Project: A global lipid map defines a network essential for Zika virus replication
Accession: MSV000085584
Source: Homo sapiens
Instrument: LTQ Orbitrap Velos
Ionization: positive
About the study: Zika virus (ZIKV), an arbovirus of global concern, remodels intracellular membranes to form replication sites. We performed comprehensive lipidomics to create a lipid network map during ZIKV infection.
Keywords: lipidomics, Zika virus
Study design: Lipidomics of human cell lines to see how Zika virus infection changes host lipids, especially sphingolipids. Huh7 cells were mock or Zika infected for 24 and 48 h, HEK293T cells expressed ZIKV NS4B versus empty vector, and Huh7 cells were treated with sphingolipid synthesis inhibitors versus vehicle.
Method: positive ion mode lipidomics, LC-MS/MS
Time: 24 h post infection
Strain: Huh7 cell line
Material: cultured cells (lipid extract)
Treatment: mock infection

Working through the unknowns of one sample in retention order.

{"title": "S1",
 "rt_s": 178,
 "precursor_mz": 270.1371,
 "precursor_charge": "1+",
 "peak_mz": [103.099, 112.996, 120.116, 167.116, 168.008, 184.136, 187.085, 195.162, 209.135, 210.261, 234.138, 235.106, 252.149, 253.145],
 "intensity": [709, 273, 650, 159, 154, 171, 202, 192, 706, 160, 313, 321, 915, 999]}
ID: Precursor loses C3H2O3 to 184.136. Formula: undetermined. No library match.

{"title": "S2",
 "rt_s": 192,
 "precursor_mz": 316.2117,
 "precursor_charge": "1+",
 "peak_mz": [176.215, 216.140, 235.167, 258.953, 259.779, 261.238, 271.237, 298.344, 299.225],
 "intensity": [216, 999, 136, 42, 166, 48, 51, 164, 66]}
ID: Composition C16H30NO5+; not identified further. A better scan would help confirm this. Much of the strong signal is not assigned to this ion.

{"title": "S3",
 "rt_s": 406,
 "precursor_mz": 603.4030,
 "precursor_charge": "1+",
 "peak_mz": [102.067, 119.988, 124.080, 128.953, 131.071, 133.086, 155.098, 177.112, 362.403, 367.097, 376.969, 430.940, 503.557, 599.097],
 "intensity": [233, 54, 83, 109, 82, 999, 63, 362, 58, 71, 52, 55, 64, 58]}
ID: Fragments with one fitting formula: 133.086 C6H13O3+. Often a marker: 133.086 (polyethylene glycol unit); isomers are possible. Formula candidates: C39H55O5+ (score 0.12, explains 37%). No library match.
